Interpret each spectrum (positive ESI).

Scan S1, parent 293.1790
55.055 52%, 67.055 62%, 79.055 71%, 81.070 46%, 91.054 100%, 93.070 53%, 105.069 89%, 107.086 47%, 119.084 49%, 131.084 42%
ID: Small ions: 107.086 C8H11+, 93.070 C7H9+, 91.054 C7H7+, 81.070 C6H9+, 79.055 C6H7+, 67.055 C5H7+, 55.055 C4H7+. Commonly read as 91.054 (benzyl or tropylium), though other structures fit. It comes off at 22.7 min.

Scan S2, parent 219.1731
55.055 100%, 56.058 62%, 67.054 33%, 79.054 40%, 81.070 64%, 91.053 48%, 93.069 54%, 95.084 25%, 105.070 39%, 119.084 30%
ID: Likely formula C15H22O ([M+H]+, ion C15H23O+). It comes off at 22.8 min.
Chance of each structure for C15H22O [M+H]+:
  Nootkatone, C=C(C)C1CCC2=CC(=O)CC(C)C2(C)C1, p=0.20
  other, p=0.80
Peak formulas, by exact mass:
  55.055 C4H7+
  67.054 C5H7+
  79.054 C6H7+
  81.070 C6H9+
  91.053 C7H7+
  93.069 C7H9+
  95.084 C7H11+
  105.070 C8H9+
  119.084 C9H11+

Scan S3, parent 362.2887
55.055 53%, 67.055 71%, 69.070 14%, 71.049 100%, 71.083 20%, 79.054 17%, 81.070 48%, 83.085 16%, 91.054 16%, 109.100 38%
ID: Tentatively the lipid FA 18:1;O3 methyl ester (C19H36O5, [M+NH4]+). It comes off at 22.8 min.
Peak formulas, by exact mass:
  55.055 C4H7+
  67.055 C5H7+
  69.070 C5H9+
  71.049 C4H7O+
  79.054 C6H7+
  81.070 C6H9+
  83.085 C6H11+
  91.054 C7H7+
  109.100 C8H13+

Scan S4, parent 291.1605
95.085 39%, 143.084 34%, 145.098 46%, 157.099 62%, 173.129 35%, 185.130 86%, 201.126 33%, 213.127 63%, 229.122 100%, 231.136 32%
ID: Small ions: 95.085 C7H11+. It comes off at 23.0 min.

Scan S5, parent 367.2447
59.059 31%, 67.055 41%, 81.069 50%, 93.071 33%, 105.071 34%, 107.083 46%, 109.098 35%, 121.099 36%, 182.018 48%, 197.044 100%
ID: Tentative composition C21H35O5+. It comes off at 23.4 min.

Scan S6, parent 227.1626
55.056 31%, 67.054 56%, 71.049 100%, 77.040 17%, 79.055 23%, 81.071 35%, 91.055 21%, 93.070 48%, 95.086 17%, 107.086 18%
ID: Likely formula C13H22O3 ([M+H]+, ion C13H23O3+). It comes off at 23.7 min.
Peak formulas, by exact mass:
  67.054 C5H7+
  71.049 C4H7O+
  79.055 C6H7+
  81.071 C6H9+
  91.055 C7H7+
  93.070 C7H9+
  95.086 C7H11+
  107.086 C8H11+

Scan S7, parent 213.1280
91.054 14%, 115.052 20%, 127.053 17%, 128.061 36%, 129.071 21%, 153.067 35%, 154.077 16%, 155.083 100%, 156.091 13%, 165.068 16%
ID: Tentative composition C15H17O+. It comes off at 23.9 min.
Peak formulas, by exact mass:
  91.054 C7H7+
  115.052 C9H7+ (C6H10O lost)
  127.053 C10H7+ (C5H10O lost)
  155.083 C12H11+ (C3H6O lost)
  165.068 C13H9+ (C2H8O lost)

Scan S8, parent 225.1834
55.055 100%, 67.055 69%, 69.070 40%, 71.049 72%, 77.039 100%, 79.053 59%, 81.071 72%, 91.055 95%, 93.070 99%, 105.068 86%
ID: Tentative composition C14H25O2+. It comes off at 23.9 min.
Peak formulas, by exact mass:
  55.055 C4H7+
  67.055 C5H7+
  69.070 C5H9+
  71.049 C4H7O+
  77.039 C6H5+
  79.053 C6H7+
  81.071 C6H9+
  91.055 C7H7+
  93.070 C7H9+

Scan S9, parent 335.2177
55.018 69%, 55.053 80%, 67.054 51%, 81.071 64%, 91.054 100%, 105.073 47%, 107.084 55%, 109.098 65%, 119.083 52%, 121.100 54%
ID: Likely formula C20H30O4 ([M+H]+, ion C20H31O4+). It comes off at 24.0 min.
Peak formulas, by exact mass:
  55.018 C3H3O+
  55.053 C4H7+
  67.054 C5H7+
  81.071 C6H9+
  91.054 C7H7+
  107.084 C8H11+
  119.083 C9H11+

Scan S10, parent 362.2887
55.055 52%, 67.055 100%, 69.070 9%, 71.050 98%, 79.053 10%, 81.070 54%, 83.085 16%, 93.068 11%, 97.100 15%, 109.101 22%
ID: Tentatively the lipid FA 18:1;O3 methyl ester (C19H36O5, [M+NH4]+). It comes off at 24.2 min.
Peak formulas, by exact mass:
  55.055 C4H7+
  67.055 C5H7+
  69.070 C5H9+
  71.050 C4H7O+
  79.053 C6H7+
  81.070 C6H9+
  83.085 C6H11+
  93.068 C7H9+
  97.100 C7H13+
  109.101 C8H13+

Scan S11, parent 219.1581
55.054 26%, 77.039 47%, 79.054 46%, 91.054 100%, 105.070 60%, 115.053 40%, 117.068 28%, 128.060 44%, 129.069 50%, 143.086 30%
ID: Small ions: 55.054 C4H7+. It comes off at 24.2 min.

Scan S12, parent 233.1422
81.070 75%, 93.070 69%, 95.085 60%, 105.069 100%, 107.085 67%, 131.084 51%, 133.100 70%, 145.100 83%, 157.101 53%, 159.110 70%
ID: Small ions: 157.101 C12H13+, 95.085 C7H11+, 81.070 C6H9+. It comes off at 24.3 min.

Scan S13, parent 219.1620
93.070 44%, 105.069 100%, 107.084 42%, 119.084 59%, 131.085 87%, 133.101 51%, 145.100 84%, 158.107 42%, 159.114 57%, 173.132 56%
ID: Small ions: 173.132 C13H17+. It comes off at 24.3 min.

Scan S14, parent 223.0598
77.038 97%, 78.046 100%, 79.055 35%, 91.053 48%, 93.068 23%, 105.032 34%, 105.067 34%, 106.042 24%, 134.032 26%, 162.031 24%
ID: Tentatively Fraxidin, COc1cc2ccc(=O)oc2c(O)c1OC or a related isomer (C11H10O5, [M+H]+). It comes off at 24.5 min.
Chance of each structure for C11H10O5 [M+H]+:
  Fraxidin, COc1cc2ccc(=O)oc2c(O)c1OC, p=0.06
  Isofraxidin, COc1cc2ccc(=O)oc2c(OC)c1O, p=0.06
  other, p=0.88
Peak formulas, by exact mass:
  77.038 C6H5+
  79.055 C6H7+
  91.053 C7H7+
  93.068 C7H9+
  105.032 C7H5O+

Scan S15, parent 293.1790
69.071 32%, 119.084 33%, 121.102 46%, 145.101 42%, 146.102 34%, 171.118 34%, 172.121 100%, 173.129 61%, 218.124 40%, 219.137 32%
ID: No confident match or formula. It comes off at 24.7 min.

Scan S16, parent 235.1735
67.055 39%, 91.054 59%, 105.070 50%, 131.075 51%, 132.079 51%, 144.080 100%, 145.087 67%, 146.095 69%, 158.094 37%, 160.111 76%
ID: Unassigned. It comes off at 25.3 min.

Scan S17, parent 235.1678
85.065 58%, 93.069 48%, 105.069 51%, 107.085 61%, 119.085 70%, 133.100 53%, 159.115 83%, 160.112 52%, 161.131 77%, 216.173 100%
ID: Composition C15H23O2+; not identified further. It comes off at 25.4 min.
Chance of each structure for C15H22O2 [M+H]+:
  CC(C=O)=CCCC1(C)CC=C(C)CCC1=O, p=0.06
  Curcumenone, CC(=O)CCC1C2CC(=C(C)C)C(=O)CC12C, p=0.05
  other, p=0.89
Peak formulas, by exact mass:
  85.065 C5H9O+
  93.069 C7H9+
  105.069 C8H9+
  107.085 C8H11+
  119.085 C9H11+
  159.115 C12H15+ (C3H8O2 lost)
  161.131 C12H17+ (C3H6O2 lost)

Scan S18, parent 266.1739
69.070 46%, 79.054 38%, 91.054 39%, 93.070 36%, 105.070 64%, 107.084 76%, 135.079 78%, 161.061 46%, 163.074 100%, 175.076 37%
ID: Tentatively Atractylenolide III, C=C1CCCC2(C)CC3(O)OC(=O)C(C)=C3CC12 or a related isomer (C15H20O3, [M+NH4]+). It comes off at 25.5 min.
Chance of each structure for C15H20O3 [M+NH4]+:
  Atractylenolide III, C=C1CCCC2(C)CC3(O)OC(=O)C(C)=C3CC12, p=0.33
  CC1=C2CC3C(C)(O)CCCC3(C)C=C2OC1=O, p=0.05
  other, p=0.62
Peak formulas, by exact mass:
  69.070 C5H9+
  79.054 C6H7+
  91.054 C7H7+
  93.070 C7H9+
  105.070 C8H9+
  107.084 C8H11+
  135.079 C9H11O+
  163.074 C10H11O2+

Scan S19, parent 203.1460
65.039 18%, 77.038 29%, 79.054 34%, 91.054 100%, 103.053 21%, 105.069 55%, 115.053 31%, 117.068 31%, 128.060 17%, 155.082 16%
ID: Tentative formulas, best first: C11H23OS+ 0.29. It comes off at 25.6 min.

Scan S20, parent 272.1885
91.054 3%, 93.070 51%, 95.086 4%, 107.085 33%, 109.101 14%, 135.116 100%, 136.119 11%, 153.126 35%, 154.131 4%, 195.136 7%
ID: Small ions: 109.101 C8H13+, 107.085 C8H11+, 93.070 C7H9+. It comes off at 25.9 min.

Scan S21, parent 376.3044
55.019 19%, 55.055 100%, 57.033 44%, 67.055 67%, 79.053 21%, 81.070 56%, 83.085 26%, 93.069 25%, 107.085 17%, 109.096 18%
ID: Likely formula C20H38O5 ([M+NH4]+, ion C20H42NO5+). It comes off at 26.0 min.
Peak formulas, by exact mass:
  55.019 C3H3O+
  55.055 C4H7+
  57.033 C3H5O+
  67.055 C5H7+
  79.053 C6H7+
  81.070 C6H9+
  83.085 C6H11+
  93.069 C7H9+
  107.085 C8H11+

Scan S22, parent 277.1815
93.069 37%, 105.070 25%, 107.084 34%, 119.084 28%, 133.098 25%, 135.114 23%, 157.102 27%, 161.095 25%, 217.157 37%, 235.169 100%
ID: Small ions: 105.070 C8H9+. It comes off at 26.3 min.

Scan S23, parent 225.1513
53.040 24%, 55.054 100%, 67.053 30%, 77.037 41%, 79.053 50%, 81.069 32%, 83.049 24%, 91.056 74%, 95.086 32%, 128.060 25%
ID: Small ions: 95.086 C7H11+. It comes off at 26.4 min.

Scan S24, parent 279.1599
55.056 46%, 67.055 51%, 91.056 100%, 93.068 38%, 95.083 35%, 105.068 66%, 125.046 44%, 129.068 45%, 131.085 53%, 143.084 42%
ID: Likely formula C16H22O4 ([M+H]+, ion C16H23O4+). Some main peaks are unassigned, so the spectrum may be mixed. It comes off at 26.5 min.

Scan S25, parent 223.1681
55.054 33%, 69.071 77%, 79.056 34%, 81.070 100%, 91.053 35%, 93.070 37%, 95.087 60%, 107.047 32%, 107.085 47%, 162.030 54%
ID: Likely formula C14H22O2 ([M+H]+, ion C14H23O2+). It comes off at 26.8 min.
Chance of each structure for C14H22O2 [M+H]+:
  3,6,10-trimethylundeca-2,4,9-trienoic acid, CC(C)=CCCC(C)C=CC(C)=CC(=O)O, p=0.06
  3-methyl-2-(3-oxobutyl)-6-prop-1-en-2-ylcyclohexan-1-one, C=C(C)C1CCC(C)C(CCC(C)=O)C1=O, p=0.06
  6,6,7-trimethyl-7-(3-oxobutyl)cyclohept-2-en-1-one, CC(=O)CCC1(C)C(=O)C=CCCC1(C)C, p=0.03
  other, p=0.85
Peak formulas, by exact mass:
  55.054 C4H7+
  69.071 C5H9+
  81.070 C6H9+
  91.053 C7H7+
  93.070 C7H9+
  107.047 C7H7O+
  107.085 C8H11+

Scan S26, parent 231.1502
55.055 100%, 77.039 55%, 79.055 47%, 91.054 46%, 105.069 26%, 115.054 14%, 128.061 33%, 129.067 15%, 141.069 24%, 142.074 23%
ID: Tentative formulas, best first: C14H19N2O+ 0.12. Small ions: 141.069 C11H9+, 115.054 C9H7+, 91.054 C7H7+, 79.055 C6H7+, 77.039 C6H5+, 55.055 C4H7+. Commonly read as 91.054 (benzyl or tropylium), though other structures fit. It comes off at 26.9 min.

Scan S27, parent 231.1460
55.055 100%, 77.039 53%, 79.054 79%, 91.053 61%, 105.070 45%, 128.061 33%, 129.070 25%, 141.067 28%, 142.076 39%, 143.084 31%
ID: Tentative formulas, best first: C14H19N2O+ 0.19. Small ions: 105.070 C8H9+, 79.054 C6H7+, 77.039 C6H5+, 55.055 C4H7+. It comes off at 27.0 min.

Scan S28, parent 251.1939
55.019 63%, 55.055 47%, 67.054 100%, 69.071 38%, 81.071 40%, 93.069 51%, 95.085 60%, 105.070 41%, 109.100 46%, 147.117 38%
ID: Tentative formulas, best first: C11H27N2O4+ 0.13. It comes off at 27.0 min.

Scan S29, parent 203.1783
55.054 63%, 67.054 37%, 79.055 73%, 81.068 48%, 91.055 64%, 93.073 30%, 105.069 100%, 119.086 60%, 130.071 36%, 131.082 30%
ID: Likely formula C15H24O ([M+H-H2O]+, ion C15H23+). A better scan would help confirm this. It comes off at 27.0 min.
Chance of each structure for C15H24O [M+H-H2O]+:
  CC1CCCC2(C)CC=C(C(C)(C)O)C=C12, p=0.07
  Cyperol, C=C(C)C1CCC2(C)CCC(O)C(C)=C2C1, p=0.03
  other, p=0.90
Peak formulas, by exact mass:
  55.054 C4H7+
  67.054 C5H7+
  79.055 C6H7+
  81.068 C6H9+
  105.069 C8H9+ (C7H14 lost)
  119.086 C9H11+ (C6H12 lost)

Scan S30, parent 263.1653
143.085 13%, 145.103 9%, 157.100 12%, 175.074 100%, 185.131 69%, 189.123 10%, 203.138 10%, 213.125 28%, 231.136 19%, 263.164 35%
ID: Tentative composition C16H23O3+. It comes off at 27.1 min.
Peak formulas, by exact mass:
  143.085 C11H11+
  157.100 C12H13+
  175.074 C11H11O2+ (C5H12O lost)
  185.131 C14H17+ (C2H6O3 lost)
  213.125 C15H17O+ (CH6O2 lost)
  231.136 C15H19O2+ (CH4O lost)
  263.164 C16H23O3+ precursor

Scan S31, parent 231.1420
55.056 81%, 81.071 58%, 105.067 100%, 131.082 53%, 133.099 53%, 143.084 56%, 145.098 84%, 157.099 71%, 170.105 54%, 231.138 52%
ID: Small ions: 81.071 C6H9+. It comes off at 27.2 min.

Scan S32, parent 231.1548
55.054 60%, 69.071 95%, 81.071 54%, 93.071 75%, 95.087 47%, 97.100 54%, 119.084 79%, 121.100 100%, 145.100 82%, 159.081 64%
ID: Small ions: 81.071 C6H9+, 55.054 C4H7+. It comes off at 27.4 min.

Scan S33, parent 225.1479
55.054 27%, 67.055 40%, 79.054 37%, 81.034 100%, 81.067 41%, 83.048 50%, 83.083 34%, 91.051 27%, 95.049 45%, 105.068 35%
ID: Likely formula C13H20O3 ([M+H]+, ion C13H21O3+). It comes off at 27.5 min.
Peak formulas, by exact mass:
  55.054 C4H7+
  67.055 C5H7+
  79.054 C6H7+
  81.034 C5H5O+
  83.048 C5H7O+
  95.049 C6H7O+
  105.068 C8H9+

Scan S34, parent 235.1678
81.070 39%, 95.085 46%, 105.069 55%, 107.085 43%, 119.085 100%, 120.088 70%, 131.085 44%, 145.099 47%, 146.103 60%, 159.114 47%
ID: Likely formula C15H22O2 ([M+H]+, ion C15H23O2+). It comes off at 27.5 min.
Peak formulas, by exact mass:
  81.070 C6H9+
  95.085 C7H11+
  105.069 C8H9+
  107.085 C8H11+
  119.085 C9H11+

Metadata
Organism: Sarcandra hainanensis
MS platform: 6520B Q-TOF LC/MS
Material: plant extract
Dataset: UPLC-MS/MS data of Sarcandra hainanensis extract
